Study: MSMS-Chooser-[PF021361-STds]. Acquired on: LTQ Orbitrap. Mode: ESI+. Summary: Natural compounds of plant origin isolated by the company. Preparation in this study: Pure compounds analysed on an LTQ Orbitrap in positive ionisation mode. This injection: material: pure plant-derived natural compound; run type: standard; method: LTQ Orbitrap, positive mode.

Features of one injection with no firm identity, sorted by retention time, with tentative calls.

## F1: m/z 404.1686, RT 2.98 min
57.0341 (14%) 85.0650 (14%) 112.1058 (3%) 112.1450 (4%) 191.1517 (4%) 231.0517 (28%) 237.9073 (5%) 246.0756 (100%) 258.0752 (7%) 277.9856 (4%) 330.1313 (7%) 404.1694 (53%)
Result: Formula candidates: C21H26NO7+ (score 0.27, explains 79%). Low-mass fragments fit 57.0341 C3H5O+.

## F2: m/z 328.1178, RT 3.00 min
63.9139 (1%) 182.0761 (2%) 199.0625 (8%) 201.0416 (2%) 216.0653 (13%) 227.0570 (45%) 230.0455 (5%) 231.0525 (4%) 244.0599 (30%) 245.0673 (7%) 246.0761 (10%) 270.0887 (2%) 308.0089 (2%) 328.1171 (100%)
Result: Tentative composition C18H18NO5+.
Assigned peaks: m/z 216.0653 C12H10NO3+; m/z 230.0455 C12H8NO4+; m/z 244.0599 C13H10NO4+; m/z 246.0761 C13H12NO4+; m/z 328.1171 C18H18NO5+ precursor

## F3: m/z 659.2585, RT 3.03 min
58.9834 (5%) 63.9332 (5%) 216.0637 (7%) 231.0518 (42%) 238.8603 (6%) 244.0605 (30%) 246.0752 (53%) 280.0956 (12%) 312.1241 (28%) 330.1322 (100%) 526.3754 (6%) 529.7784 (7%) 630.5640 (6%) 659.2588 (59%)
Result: C36H39N2O10+; most likely C18H19NO5 as [2M+H]+. No structure assigned. Another ion of the same compound would help confirm this.
Assigned peaks: m/z 231.0518 C9H11O7+; m/z 244.0605 C13H10NO4+; m/z 246.0752 C13H12NO4+; m/z 280.0956 C17H14NO3+; m/z 312.1241 C18H18NO4+; m/z 330.1322 C18H20NO5+; m/z 659.2588 C36H39N2O10+ precursor

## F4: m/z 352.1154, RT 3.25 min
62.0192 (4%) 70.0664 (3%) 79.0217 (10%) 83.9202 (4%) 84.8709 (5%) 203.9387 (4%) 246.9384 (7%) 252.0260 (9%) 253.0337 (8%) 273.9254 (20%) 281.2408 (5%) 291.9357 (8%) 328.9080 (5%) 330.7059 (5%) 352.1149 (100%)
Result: The ion is C18H19NNaO5+. Another ion of the same compound would help confirm this.

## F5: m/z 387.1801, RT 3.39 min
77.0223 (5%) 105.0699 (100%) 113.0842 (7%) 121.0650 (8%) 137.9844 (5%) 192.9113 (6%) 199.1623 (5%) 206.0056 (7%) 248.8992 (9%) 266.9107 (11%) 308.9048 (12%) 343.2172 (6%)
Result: Tentative composition C22H27O6+. Another ion of the same compound would help confirm this.
Assigned peaks: m/z 77.0223 C2H5O3+; m/z 105.0699 C8H9+; m/z 121.0650 C8H9O+

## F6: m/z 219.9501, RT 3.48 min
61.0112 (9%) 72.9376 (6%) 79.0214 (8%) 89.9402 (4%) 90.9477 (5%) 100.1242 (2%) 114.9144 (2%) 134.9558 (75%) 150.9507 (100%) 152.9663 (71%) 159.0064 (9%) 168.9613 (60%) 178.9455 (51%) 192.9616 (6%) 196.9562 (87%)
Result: Reads as inorganic or metal-containing ion.

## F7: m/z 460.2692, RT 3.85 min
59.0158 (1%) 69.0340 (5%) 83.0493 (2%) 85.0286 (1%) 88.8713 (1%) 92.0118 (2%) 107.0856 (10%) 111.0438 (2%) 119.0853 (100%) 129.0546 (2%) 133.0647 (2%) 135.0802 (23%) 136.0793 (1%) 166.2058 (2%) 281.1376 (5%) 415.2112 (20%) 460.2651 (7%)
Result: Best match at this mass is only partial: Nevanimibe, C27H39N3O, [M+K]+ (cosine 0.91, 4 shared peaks). Formula candidates: C26H38NO6+ (score 0.37, explains 89%). Mass differences fit C2H7N to 415.2112. Low-mass fragments fit 107.0856 C8H11+.

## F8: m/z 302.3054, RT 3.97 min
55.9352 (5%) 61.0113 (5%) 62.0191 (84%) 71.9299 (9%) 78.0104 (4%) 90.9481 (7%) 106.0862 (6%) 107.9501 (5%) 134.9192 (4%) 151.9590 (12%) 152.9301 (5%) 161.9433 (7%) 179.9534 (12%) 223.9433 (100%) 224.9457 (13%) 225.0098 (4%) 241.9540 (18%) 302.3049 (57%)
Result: The ion is C18H40NO2+. Some main peaks are unassigned, so the spectrum may be mixed.

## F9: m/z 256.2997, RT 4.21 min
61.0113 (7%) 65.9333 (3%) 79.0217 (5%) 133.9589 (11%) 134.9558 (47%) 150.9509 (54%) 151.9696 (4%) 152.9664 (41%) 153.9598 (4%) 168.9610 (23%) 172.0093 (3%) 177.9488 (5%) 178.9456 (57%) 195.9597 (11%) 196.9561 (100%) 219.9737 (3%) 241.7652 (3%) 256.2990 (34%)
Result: Tentative composition C17H38N+. Some main peaks are unassigned, so the spectrum may be mixed.

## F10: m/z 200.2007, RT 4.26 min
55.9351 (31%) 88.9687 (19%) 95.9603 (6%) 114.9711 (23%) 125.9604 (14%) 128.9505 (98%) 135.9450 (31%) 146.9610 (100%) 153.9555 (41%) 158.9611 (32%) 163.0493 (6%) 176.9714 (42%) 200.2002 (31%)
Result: Tentative composition C12H26NO+. Some main peaks are unassigned, so the spectrum may be mixed.

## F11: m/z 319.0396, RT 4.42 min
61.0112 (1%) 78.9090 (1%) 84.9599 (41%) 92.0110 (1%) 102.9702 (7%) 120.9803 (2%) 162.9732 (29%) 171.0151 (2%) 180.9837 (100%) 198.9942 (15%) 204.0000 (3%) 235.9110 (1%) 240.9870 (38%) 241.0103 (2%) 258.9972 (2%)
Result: Reads as inorganic or metal-containing ion.

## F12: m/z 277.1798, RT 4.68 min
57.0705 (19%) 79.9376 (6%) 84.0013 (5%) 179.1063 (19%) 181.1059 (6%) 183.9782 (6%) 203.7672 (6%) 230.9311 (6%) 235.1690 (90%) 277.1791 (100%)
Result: [M+H]+ of C17H24O3; a weak lead is (2,6-ditert-butyl-4-formylphenyl) acetate, CC(=O)Oc1c(C(C)(C)C)cc(C=O)cc1C(C)(C)C or something close to it.
Chance of each structure for C17H24O3 [M+H]+: (2,6-ditert-butyl-4-formylphenyl) acetate, CC(=O)Oc1c(C(C)(C)C)cc(C=O)cc1C(C)(C)C, p=0.38; (2,4-ditert-butyl-6-formylphenyl) acetate, CC(=O)Oc1c(C=O)cc(C(C)(C)C)cc1C(C)(C)C, p=0.05; (3,6-ditert-butyl-2-formylphenyl) acetate, CC(=O)Oc1c(C(C)(C)C)ccc(C(C)(C)C)c1C=O, p=0.03; CC(=O)OC=C1C=C(C(C)(C)C)C(=O)C(C(C)(C)C)=C1, p=0.03; something else, p=0.51
Assigned peaks: m/z 57.0705 C4H9+; m/z 179.1063 C11H15O2+; m/z 235.1690 C15H23O2+; m/z 277.1791 C17H25O3+ precursor

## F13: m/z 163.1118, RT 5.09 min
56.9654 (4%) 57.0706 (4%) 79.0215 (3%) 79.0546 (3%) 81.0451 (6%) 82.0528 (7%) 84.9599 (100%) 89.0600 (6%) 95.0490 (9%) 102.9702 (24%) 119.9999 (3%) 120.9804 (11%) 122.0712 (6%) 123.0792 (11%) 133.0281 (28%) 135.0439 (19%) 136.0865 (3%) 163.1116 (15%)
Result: Tentative composition C11H15O+. The call may need more than this one scan.

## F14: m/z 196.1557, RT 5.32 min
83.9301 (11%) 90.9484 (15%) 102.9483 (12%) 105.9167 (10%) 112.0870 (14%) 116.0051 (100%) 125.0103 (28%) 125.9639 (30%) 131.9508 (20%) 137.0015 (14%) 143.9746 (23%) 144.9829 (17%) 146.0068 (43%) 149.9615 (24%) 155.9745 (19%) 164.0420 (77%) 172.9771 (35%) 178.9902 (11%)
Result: Tentative composition C9H18N5+. This scan alone may not settle the call. Some main peaks are unassigned, so the spectrum may be mixed.

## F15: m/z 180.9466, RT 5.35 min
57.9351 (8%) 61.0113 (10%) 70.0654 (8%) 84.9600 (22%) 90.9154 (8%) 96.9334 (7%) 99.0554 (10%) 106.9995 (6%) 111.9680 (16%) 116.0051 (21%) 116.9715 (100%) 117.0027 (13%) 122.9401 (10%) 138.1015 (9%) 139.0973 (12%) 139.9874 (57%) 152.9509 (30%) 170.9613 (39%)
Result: Mass differences fit CO to 152.9509.

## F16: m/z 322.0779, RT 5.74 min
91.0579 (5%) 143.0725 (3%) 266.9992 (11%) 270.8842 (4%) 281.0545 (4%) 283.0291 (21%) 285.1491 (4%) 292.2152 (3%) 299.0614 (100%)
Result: Reads as siloxane background ion.

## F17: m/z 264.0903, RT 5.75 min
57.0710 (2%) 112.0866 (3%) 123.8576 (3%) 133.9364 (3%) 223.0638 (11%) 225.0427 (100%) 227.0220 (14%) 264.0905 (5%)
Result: Reads as siloxane background ion.

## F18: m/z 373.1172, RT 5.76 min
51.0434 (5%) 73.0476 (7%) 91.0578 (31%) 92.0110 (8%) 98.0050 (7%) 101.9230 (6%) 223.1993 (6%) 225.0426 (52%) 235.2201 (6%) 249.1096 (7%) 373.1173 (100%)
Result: Reads as siloxane background ion.

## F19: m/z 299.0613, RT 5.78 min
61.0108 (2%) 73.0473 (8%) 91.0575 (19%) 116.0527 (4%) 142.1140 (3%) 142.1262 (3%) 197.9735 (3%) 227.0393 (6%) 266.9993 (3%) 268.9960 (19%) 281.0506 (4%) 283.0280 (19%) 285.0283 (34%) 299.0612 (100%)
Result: Reads as metal adduct ion.

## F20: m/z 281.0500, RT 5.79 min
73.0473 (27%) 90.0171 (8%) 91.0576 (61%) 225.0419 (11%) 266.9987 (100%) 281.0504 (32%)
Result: Reads as siloxane background ion.

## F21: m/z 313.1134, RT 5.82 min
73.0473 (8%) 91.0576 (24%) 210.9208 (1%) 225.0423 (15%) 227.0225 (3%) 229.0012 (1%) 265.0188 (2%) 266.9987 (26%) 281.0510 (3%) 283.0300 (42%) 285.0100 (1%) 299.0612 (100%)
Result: Reads as siloxane background ion.

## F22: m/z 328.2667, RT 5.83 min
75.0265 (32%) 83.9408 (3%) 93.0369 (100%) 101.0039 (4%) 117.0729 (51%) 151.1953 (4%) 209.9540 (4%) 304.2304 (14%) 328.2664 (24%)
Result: Formula candidates: C19H38NOS+ (score 0.25, explains 67%).

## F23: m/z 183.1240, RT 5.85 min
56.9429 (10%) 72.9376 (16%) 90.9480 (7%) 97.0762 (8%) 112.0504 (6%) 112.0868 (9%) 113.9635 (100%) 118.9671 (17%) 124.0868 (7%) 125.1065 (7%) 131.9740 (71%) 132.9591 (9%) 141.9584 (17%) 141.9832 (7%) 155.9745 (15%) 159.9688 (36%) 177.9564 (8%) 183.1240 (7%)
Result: C8H15N4O+; most likely C8H14N4O as [M+H]+. No structure assigned. Some main peaks are unassigned, so the spectrum may be mixed.

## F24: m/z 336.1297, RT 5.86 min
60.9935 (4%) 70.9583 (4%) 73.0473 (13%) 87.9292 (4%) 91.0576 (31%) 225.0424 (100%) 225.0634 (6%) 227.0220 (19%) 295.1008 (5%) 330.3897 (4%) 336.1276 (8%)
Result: Reads as siloxane background ion.

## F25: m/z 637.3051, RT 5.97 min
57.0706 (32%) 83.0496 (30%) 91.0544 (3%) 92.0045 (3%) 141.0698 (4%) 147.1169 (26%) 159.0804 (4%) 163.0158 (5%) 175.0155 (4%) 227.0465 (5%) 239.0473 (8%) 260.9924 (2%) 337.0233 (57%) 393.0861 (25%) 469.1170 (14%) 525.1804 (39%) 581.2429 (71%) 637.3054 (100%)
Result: Tentative composition C33H51O8P2+.
Assigned peaks: m/z 57.0706 C4H9+; m/z 83.0496 C5H7O+; m/z 91.0544 C7H7+; m/z 141.0698 C11H9+; m/z 147.1169 C11H15+; m/z 159.0804 C11H11O+; m/z 163.0158 C5H8O4P+; m/z 175.0155 C6H8O4P+; m/z 227.0465 C10H12O4P+; m/z 393.0861 C15H23O8P2+; m/z 469.1170 C21H27O8P2+; m/z 525.1804 C25H35O8P2+; m/z 581.2429 C29H43O8P2+; m/z 637.3054 C33H51O8P2+ precursor
